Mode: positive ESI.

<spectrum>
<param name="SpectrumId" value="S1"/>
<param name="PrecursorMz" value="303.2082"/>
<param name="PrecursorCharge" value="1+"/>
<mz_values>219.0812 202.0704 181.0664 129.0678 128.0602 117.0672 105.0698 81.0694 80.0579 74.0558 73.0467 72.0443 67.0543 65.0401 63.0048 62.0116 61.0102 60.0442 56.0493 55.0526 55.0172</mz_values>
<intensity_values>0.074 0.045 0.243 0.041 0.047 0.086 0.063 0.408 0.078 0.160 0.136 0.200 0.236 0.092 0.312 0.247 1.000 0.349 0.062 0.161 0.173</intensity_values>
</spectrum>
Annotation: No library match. No confident formula. Low-mass fragments fit 105.0698 C8H9+, 72.0443 C3H6NO+, 67.0543 C5H7+, 60.0442 C2H6NO+, 56.0493 C3H6N+, 55.0526 C4H7+, 55.0172 C3H3O+. Retention time: 2.2 min.

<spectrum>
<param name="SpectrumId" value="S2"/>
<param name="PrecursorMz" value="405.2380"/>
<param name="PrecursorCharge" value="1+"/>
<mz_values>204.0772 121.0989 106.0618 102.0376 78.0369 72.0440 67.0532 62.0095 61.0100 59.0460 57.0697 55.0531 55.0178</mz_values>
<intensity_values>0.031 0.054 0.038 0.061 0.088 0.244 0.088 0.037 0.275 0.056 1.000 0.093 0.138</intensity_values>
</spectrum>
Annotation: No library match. No confident formula. Low-mass fragments fit 72.0440 C3H6NO+, 57.0697 C4H9+, 55.0531 C4H7+, 55.0178 C3H3O+. Retention time: 2.0 min.

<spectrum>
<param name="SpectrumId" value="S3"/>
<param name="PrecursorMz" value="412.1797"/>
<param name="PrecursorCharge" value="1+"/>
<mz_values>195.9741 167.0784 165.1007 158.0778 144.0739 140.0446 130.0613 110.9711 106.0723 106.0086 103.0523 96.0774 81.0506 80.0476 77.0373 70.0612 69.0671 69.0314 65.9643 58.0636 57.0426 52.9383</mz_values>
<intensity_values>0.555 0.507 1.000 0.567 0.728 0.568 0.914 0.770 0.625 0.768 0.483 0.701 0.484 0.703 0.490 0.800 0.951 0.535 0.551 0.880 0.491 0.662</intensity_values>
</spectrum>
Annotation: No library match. No confident formula. Low-mass fragments fit 58.0636 C3H8N+. Retention time: 1.4 min.

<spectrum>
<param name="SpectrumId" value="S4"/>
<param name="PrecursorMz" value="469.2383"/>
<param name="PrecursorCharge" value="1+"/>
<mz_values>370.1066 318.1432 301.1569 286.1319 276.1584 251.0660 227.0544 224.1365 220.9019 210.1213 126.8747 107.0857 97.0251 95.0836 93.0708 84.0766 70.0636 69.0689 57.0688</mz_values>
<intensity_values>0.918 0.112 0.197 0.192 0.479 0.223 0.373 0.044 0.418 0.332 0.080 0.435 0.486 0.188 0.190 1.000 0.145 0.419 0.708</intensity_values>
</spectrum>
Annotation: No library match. No confident formula. Low-mass fragments fit 107.0857 C8H11+, 93.0708 C7H9+, 70.0636 C4H8N+, 69.0689 C5H9+, 57.0688 C4H9+. Retention time: 2.3 min.

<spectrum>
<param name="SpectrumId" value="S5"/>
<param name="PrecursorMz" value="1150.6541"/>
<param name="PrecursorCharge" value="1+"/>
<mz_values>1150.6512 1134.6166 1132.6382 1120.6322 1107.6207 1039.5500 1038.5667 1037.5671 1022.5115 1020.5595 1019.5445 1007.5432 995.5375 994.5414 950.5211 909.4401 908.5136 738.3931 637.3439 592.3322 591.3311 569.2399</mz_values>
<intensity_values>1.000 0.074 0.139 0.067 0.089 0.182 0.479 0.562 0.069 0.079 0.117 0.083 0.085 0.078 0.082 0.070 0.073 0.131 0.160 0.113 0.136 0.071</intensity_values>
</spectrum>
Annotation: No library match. No confident formula. Precursor loses H2O to 1132.6382. Retention time: 2.2 min.

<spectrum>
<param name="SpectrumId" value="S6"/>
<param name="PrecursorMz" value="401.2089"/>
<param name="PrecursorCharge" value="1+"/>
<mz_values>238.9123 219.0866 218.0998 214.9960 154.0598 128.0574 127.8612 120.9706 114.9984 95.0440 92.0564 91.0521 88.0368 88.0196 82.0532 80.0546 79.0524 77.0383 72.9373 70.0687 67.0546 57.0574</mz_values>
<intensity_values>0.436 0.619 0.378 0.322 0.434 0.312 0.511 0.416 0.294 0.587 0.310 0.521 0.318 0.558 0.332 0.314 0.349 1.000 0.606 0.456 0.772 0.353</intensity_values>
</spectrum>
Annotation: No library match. No confident formula. Low-mass fragments fit 67.0546 C5H7+. Retention time: 1.7 min.

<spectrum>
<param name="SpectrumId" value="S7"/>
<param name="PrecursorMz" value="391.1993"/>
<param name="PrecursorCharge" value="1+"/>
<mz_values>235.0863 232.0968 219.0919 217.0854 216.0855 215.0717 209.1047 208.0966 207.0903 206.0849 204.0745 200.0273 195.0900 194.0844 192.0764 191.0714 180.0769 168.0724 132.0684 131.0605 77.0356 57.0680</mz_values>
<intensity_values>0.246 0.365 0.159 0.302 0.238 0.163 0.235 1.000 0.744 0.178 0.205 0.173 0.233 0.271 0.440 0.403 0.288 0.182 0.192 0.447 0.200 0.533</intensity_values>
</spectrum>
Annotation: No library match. No confident formula. Retention time: 2.3 min.

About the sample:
Organism or sample type: Antarctic bacteria
MS platform: Agilent QTOF
Study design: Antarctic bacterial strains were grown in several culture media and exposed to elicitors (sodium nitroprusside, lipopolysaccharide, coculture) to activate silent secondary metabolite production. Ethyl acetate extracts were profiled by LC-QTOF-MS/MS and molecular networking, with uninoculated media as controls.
Medium: IMA
Project: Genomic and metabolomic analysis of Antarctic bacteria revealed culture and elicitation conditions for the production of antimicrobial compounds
